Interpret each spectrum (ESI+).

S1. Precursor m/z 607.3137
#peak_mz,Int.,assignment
607.315,100,C33H43N4O7+ (precursor)
166.090,98,
291.171,82,C16H23N2O3+
148.080,27,
292.178,27,
273.162,22,
480.210,19,C26H30N3O6+
299.142,12,C22H19O+
357.143,11,
587.284,8,
Interpretation: Ion C33H43N4O7+, likely [M+H]+ of C33H42N4O7; structure open. (p = 0.75). Observed at 247 s.

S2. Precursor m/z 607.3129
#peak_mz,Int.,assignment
166.089,100,
291.172,86,
607.309,56,C33H43N4O7+ (precursor)
148.079,37,
480.213,22,C26H30N3O6+
357.149,16,C24H21O3+
292.180,12,C19H22N3+
273.164,10,C21H21+
482.227,10,C26H32N3O6+
301.159,8,C22H21O+
Interpretation: Ion C33H43N4O7+, likely [M+H]+ of C33H42N4O7; structure open. Likely class: Tetrapyrroles and derivatives. (p = 0.73). Observed at 248 s.

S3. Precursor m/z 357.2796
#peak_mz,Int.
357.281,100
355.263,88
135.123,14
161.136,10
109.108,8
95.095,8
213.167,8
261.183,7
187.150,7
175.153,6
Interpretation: Best ion formula, uncertain: C24H37O2+. Observed at 238 s.

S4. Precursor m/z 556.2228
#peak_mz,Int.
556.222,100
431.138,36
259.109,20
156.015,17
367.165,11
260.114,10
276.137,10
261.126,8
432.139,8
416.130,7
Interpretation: No confident match or formula. Observed at 224 s.

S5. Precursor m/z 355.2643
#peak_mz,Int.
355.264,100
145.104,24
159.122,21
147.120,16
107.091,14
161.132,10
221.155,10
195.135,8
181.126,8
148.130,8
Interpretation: Best ion formula, uncertain: C24H35O2+. Observed at 251 s.

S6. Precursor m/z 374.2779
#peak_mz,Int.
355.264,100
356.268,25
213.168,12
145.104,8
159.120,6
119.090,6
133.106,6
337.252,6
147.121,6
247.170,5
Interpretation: Ranked ion formulas (unconfirmed): C22H36N3O2+ (score 0.24, explains 50%). Observed at 236 s.

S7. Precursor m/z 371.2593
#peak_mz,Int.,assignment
353.247,100,C24H33O2+ loss of H2O
371.259,48,C24H35O3+ (precursor)
349.008,30,
197.136,20,
335.236,17,C24H31O+ loss of 2 H2O
245.939,13,
336.242,12,
247.153,12,
318.236,11,
340.004,11,
Interpretation: Best ion formula, uncertain: C24H35O3+. (p = 0.83). Observed at 232 s.

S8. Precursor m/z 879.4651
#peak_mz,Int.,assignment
879.465,100,C42H71O19+ (precursor)
631.314,32,C27H51O16+
632.322,24,
507.238,21,
434.209,13,
343.166,12,
177.052,9,
633.316,9,C30H49O14+
508.244,9,
435.213,8,C34H27+
Interpretation: Best ion formula, uncertain: C42H71O19+. This scan alone may not settle the call. (p = 0.57). Observed at 252 s.

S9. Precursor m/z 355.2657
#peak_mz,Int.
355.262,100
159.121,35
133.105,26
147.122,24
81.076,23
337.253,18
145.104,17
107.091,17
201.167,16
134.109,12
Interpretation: The ion is C24H35O2+. This scan alone may not settle the call. Some main peaks are unassigned, so the spectrum may be mixed. Observed at 252 s.

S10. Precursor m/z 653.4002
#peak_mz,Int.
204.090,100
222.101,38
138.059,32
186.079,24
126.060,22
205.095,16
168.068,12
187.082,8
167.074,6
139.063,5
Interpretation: Ion C34H57N2O10+, likely [M+H]+ of C34H56N2O10; structure open. (p = 0.83). Observed at 222 s.
Candidates for C34H56N2O10 [M+H]+, with the chance of each: CC(=O)NC1C(OC2CC3CC(O)CCC3(C)C3CCC4(C)C(C(C)CCC(=O)NCC(=O)O)CCC4C23)OC(CO)C(O)C1O, p=0.30; CC(=O)NC1C(OC2CCC3(C)C(C2)CC(O)C2C3CCC3(C)C(C(C)CCC(=O)NCC(=O)O)CCC23)OC(CO)C(O)C1O, p=0.30; CC(=O)NC1C(OC2CCC3(C)C(CCC4C3CC(O)C3(C)C(C(C)CCC(=O)NCC(=O)O)CCC43)C2)OC(CO)C(O)C1O, p=0.10; none of these, p=0.30

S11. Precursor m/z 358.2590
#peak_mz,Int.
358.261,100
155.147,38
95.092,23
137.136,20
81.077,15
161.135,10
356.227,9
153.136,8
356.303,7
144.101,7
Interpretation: Best ion formula, uncertain: C19H36NO5+. This scan alone may not settle the call. Observed at 244 s.

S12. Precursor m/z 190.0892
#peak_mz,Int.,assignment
130.069,100,C6H12NS+ loss of C2H4O2
190.089,53,C8H16NO2S+ (precursor)
172.078,18,C8H14NOS+ loss of H2O
131.073,10,
173.083,3,
Interpretation: Best ion formula, uncertain: C8H16NO2S+. (p = 0.74). Observed at 202 s.

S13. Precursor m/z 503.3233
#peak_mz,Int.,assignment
257.186,100,C13H25N2O3+
120.087,29,
258.196,21,C16H24N3+
217.112,8,
247.144,8,C14H19N2O2+
219.151,7,C13H19N2O+
193.129,7,C6H17N4O3+
500.331,7,
298.965,6,
405.186,6,
Interpretation: Best ion formula, uncertain: C27H43N4O5+. (p = 0.57). Observed at 228 s.

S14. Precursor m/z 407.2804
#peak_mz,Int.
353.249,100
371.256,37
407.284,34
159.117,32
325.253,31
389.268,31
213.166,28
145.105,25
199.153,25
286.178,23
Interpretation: The ion is C24H39O5+. Observed at 218 s.

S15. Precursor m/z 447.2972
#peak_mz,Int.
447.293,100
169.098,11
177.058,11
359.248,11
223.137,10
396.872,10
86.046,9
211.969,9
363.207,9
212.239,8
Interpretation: Best ion formula, uncertain: C21H44NaO8+. Another ion of the same compound would help confirm this. Observed at 234 s.

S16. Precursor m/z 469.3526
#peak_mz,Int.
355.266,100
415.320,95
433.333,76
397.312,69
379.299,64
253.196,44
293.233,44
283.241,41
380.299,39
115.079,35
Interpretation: Best ion formula, uncertain: C27H49O6+. Observed at 239 s.

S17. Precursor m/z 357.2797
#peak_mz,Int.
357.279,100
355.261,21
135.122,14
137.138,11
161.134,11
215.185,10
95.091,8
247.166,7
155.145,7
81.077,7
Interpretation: Best ion formula, uncertain: C24H37O2+. Observed at 240 s.

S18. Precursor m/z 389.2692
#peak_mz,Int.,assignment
353.249,100,C24H33O2+ loss of 2 H2O
389.269,70,C24H37O4+ (precursor)
371.260,51,C24H35O3+ loss of H2O
335.238,39,C24H31O+ loss of 3 H2O
245.156,21,
354.252,18,
372.261,13,
271.170,13,C18H23O2+
317.227,7,C24H29+ loss of H8O4
336.243,7,
Interpretation: [M+H-H2O]+ of C24H38O5, probably 7-Ketodeoxycholic acid, CC(CCC(=O)O)C1CCC2C3C(=O)CC4CC(O)CCC4(C)C3CC(O)C12C. (p = 0.71). Observed at 254 s.
Candidates, with the chance of each: 7-Ketodeoxycholic acid, CC(CCC(=O)O)C1CCC2C3C(=O)CC4CC(O)CCC4(C)C3CC(O)C12C as [M+H-H2O]+, p=0.71; CC(CCC(=O)O)C1CCC2C3=CCC4CC(O)CCC4(C)C3=CC(O)C21C as [M+H]+, p=0.04; none of these, p=0.25

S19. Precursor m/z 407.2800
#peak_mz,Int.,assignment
353.246,100,C24H33O2+ loss of 3 H2O
389.269,98,C24H37O4+ loss of H2O
371.260,69,C24H35O3+ loss of 2 H2O
307.245,28,C23H31+
354.252,27,
325.256,26,
407.282,24,C24H39O5+ (precursor)
372.264,23,
390.270,23,
187.148,15,C14H19+
Interpretation: Tentatively 3-alpha-7-beta-12-keto, CC(CCC(=O)O)C1CCC2C3C(O)CC4CC(O)CCC4(C)C3CC(=O)C12C (C24H38O5, [M+H]+). (p = 0.54). Observed at 228 s.
Candidates for C24H38O5 [M+H]+, with the chance of each: 3-alpha-7-beta-12-keto, CC(CCC(=O)O)C1CCC2C3C(O)CC4CC(O)CCC4(C)C3CC(=O)C12C, p=0.54; 3alpha,12beta-Dihydroxy-11-oxo-5beta-cholan-24-oic Acid, CC(CCC(=O)O)C1CCC2C3CCC4CC(O)CCC4(C)C3C(=O)C(O)C12C, p=0.05; CC(CCC(=O)O)C1CC(=O)C2C3CCC4CC(O)CCC4(C)C3CC(O)C12C, p=0.04; none of these, p=0.37

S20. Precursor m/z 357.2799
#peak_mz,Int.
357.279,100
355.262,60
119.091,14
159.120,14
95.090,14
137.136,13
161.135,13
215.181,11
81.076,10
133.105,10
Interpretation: The ion is C24H37O2+. Observed at 241 s.

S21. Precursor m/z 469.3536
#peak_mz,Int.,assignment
355.264,100,C24H35O2+
415.322,72,C27H43O3+ loss of 3 H2O
397.308,55,C27H41O2+ loss of H8O4
433.332,51,C27H45O4+ loss of 2 H2O
253.198,40,
379.301,40,C27H39O+ loss of H10O5
255.213,37,C19H27+
398.317,29,
271.204,28,
273.222,27,
Interpretation: Ion C27H49O6+, likely [M+H]+ of C27H48O6; structure open. Likely class: Steroids and steroid derivatives. (p = 0.88). Observed at 240 s.

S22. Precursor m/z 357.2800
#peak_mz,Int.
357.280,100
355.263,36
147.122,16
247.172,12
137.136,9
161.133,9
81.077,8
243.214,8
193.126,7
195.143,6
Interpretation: Best ion formula, uncertain: C24H37O2+. Observed at 238 s.

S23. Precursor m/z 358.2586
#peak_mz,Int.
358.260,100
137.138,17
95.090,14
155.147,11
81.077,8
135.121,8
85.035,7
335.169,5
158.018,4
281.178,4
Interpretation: Best ion formula, uncertain: C19H36NO5+. This scan alone may not settle the call. Observed at 243 s.

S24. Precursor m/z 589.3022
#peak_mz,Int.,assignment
589.302,100,C33H41N4O6+ (precursor)
343.165,54,C19H23N2O4+
464.218,33,C26H30N3O5+
465.226,25,C28H33O6+
346.194,17,C22H24N3O+
466.233,15,C26H32N3O5+
406.213,11,C24H28N3O3+
333.185,11,C23H25O2+
344.168,10,
587.285,10,
Interpretation: Tentatively C=CC1=C(C)C(CC2=NC(=Cc3[nH]c(CC4NC(=O)C(C)=C4CC)c(C)c3CCC(=O)O)C(CCC(=O)O)=C2C)NC1=O (C33H40N4O6, [M+H]+). This scan alone may not settle the call. (p = 0.58). Observed at 243 s.
Candidates for C33H40N4O6 [M+H]+, with the chance of each: C=CC1=C(C)C(CC2=NC(=Cc3[nH]c(CC4NC(=O)C(C)=C4CC)c(C)c3CCC(=O)O)C(CCC(=O)O)=C2C)NC1=O, p=0.58; none of these, p=0.42

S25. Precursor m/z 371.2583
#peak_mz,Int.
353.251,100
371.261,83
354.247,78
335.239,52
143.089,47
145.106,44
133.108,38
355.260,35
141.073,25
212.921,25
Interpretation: The ion is C24H35O3+. Some main peaks are unassigned, so the spectrum may be mixed. Observed at 253 s.

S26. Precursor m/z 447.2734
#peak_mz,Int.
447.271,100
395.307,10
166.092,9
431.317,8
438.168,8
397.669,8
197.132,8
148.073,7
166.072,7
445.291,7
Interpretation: Best ion formula, uncertain: C26H39O6+. Another ion of the same compound would help confirm this. Observed at 232 s.

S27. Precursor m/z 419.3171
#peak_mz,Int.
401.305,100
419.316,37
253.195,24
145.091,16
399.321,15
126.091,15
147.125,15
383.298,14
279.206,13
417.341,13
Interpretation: Best ion formula, uncertain: C26H43O4+. Some main peaks are unassigned, so the spectrum may be mixed. Observed at 243 s.

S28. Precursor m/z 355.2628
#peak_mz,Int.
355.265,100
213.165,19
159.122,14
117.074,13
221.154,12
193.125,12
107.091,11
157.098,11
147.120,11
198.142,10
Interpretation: Best ion formula, uncertain: C24H35O2+. Observed at 235 s.

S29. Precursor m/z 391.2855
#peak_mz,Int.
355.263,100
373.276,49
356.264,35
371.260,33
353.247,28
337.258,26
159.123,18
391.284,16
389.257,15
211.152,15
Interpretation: The ion is C24H39O4+. Observed at 220 s.

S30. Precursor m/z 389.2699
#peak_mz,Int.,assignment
371.260,100,C24H35O3+ loss of H2O
353.247,87,C24H33O2+ loss of 2 H2O
335.235,29,C24H31O+ loss of 3 H2O
372.261,27,
354.253,18,
387.238,14,
183.121,14,
159.121,13,
145.106,13,
243.176,11,
Interpretation: The ion is C24H37O4+. This scan alone may not settle the call. (p = 0.98). Observed at 216 s.
Candidates, with the chance of each: 3,12-Diketocholanic acid, CC(CCC(=O)O)C1CCC2C3CCC4CC(=O)CCC4(C)C3CC(=O)C12C as [M+H]+, p=0.24; 7alpha-hydroxy-3-oxochol-4-en-24-oate, CC(CCC(=O)O)C1CCC2C3C(O)CC4=CC(=O)CCC4(C)C3CCC12C as [M+H]+, p=0.03; 3beta,7alpha,12alpha-Trihydroxychol-5-en-24-oic Acid, CC(CCC(=O)O)C1CCC2C3C(O)C=C4CC(O)CCC4(C)C3CC(O)C12C as [M+H-H2O]+, p=0.03; none of these, p=0.70

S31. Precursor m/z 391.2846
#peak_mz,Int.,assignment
355.263,100,C24H35O2+ loss of 2 H2O
373.274,23,C24H37O3+ loss of H2O
356.267,22,
337.254,9,C24H33O+ loss of 3 H2O
213.167,6,
374.280,6,
391.288,5,C24H39O4+ (precursor)
147.119,5,
389.270,5,
145.106,5,
Interpretation: The ion is C24H39O4+. This scan alone may not settle the call. (p = 0.98). Observed at 237 s.

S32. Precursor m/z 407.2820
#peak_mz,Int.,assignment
353.249,100,C24H33O2+ loss of 3 H2O
371.255,47,C24H35O3+ loss of 2 H2O
325.258,45,
354.252,24,
157.105,18,
372.265,18,
161.134,16,
335.236,16,C24H31O+ loss of H8O4
389.249,10,
159.119,10,
Interpretation: Ion C24H39O5+, likely [M+H]+ of C24H38O5; structure open. Likely class: Steroids and steroid derivatives. (p = 0.76). Observed at 217 s.

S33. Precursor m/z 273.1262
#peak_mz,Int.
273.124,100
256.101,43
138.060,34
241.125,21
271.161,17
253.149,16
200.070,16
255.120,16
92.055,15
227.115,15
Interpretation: Unknown. Observed at 233 s.

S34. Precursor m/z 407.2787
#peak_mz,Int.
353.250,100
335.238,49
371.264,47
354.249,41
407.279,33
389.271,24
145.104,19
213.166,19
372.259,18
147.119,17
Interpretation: The ion is C24H39O5+. Observed at 217 s.

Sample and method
Sample origin: Homo sapiens
Acquired on: impact
Preparation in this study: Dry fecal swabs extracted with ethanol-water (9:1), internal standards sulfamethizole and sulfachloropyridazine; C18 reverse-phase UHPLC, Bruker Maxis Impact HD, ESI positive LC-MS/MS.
Time: day 14
Material: feces
Clinical group: healthy
Extract: ethanol-water (9:1)
Method: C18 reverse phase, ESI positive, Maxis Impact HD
Project: Malawi Legume Study
